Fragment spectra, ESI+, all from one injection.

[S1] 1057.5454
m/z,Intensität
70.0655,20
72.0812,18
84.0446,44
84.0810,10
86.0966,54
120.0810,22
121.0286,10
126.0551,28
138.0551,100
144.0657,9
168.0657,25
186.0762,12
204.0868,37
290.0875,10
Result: Small ions: 168.0657 C8H10NO3+, 144.0657 C6H10NO3+, 138.0551 C7H8NO2+, 126.0551 C6H8NO2+, 120.0810 C8H10N+, 86.0966 C5H12N+, 84.0810 C5H10N+, 84.0446 C4H6NO+, 72.0812 C4H10N+, 70.0655 C4H8N+. Formula: undetermined. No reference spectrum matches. Elutes at 4.0 min.

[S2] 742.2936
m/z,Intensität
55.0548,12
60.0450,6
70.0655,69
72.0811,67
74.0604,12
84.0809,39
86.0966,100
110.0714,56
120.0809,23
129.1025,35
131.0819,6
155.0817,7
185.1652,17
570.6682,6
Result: Small ions: 155.0817 C7H11N2O2+, 131.0819 C5H11N2O2+, 129.1025 C6H13N2O+, 120.0809 C8H10N+, 110.0714 C5H8N3+, 86.0966 C5H12N+, 84.0809 C5H10N+, 74.0604 C3H8NO+, 72.0811 C4H10N+, 70.0655 C4H8N+, 60.0450 C2H6NO+, 55.0548 C4H7+. Formula: undetermined. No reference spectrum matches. Elutes at 3.6 min.

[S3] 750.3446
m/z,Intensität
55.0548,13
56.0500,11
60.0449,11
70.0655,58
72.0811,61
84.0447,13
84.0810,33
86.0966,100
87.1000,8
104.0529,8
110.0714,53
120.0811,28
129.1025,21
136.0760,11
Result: Small ions: 136.0760 C8H10NO+, 129.1025 C6H13N2O+, 120.0811 C8H10N+, 110.0714 C5H8N3+, 86.0966 C5H12N+, 84.0810 C5H10N+, 84.0447 C4H6NO+, 72.0811 C4H10N+, 70.0655 C4H8N+, 60.0449 C2H6NO+, 56.0500 C3H6N+, 55.0548 C4H7+. Formula: undetermined. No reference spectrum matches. Elutes at 3.7 min.

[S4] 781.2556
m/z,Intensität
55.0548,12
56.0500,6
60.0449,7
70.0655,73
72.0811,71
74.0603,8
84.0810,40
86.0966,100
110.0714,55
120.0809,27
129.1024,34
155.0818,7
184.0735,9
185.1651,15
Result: Small ions: 155.0818 C7H11N2O2+, 129.1024 C6H13N2O+, 120.0809 C8H10N+, 110.0714 C5H8N3+, 86.0966 C5H12N+, 84.0810 C5H10N+, 74.0603 C3H8NO+, 72.0811 C4H10N+, 70.0655 C4H8N+, 60.0449 C2H6NO+, 56.0500 C3H6N+, 55.0548 C4H7+. Formula: undetermined. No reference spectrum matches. Elutes at 3.6 min.

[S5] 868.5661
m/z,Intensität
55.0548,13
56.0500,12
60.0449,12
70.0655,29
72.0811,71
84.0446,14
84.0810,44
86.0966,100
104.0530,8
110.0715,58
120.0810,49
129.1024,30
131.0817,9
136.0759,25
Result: Small ions: 136.0759 C8H10NO+, 131.0817 C5H11N2O2+, 129.1024 C6H13N2O+, 120.0810 C8H10N+, 110.0715 C5H8N3+, 86.0966 C5H12N+, 84.0810 C5H10N+, 84.0446 C4H6NO+, 72.0811 C4H10N+, 70.0655 C4H8N+, 60.0449 C2H6NO+, 56.0500 C3H6N+, 55.0548 C4H7+. Formula: undetermined. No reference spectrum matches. Elutes at 3.8 min.

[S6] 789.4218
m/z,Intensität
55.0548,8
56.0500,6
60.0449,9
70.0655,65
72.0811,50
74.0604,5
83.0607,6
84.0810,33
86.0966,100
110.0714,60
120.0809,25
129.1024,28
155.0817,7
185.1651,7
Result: Small ions: 155.0817 C7H11N2O2+, 129.1024 C6H13N2O+, 120.0809 C8H10N+, 110.0714 C5H8N3+, 86.0966 C5H12N+, 84.0810 C5H10N+, 83.0607 C4H7N2+, 74.0604 C3H8NO+, 72.0811 C4H10N+, 70.0655 C4H8N+, 60.0449 C2H6NO+, 56.0500 C3H6N+, 55.0548 C4H7+. Formula: undetermined. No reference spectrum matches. Elutes at 3.7 min.

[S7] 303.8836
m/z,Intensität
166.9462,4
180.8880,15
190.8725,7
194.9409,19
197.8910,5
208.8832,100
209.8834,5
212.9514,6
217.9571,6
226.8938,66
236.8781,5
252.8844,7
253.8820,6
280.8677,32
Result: Likely inorganic or metal-containing ion. Estimated probability 0.80. Elutes at 3.6 min.

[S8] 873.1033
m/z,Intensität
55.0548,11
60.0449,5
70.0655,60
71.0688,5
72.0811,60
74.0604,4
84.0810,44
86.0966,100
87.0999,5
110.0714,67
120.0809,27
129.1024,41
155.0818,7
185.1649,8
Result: Small ions: 155.0818 C7H11N2O2+, 129.1024 C6H13N2O+, 120.0809 C8H10N+, 110.0714 C5H8N3+, 86.0966 C5H12N+, 84.0810 C5H10N+, 72.0811 C4H10N+, 70.0655 C4H8N+, 60.0449 C2H6NO+, 55.0548 C4H7+. Formula: undetermined. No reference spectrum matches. Elutes at 3.6 min.

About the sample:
Acquired on: Q Exactive
Method: C18 positive mode DDA Q Exactive
Run type: blank
Dataset: Maternal Infant Mouse Antibiotics
